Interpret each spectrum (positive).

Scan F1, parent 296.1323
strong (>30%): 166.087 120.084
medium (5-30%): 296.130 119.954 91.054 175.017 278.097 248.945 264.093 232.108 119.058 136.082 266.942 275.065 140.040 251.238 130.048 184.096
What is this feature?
Tentative composition C14H19N2O5+. The selected precursor is its M+1 isotope peak. It comes off at 2.0 min.

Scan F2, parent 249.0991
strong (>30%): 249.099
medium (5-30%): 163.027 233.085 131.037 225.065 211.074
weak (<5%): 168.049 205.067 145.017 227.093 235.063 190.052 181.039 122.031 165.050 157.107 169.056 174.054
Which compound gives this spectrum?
No confident formula. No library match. It comes off at 2.2 min.

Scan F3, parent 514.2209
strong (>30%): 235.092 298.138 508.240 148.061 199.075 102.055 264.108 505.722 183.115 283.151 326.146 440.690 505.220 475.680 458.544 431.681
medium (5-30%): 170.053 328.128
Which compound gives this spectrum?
Fragments with one fitting formula: 102.055 C4H8NO2+. No confident formula. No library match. It comes off at 1.9 min.

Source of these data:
Organism or sample type: Homo sapiens
Acquired on: maXis
Preparation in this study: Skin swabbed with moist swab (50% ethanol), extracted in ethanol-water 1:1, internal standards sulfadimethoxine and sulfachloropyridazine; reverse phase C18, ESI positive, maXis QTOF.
Method: C18 reverse phase, ESI positive, maXis
Material: facial skin swab
Clinical group: healthy
Extract: ethanol-water 1:1
Study: Shiseido skin samples
Accession: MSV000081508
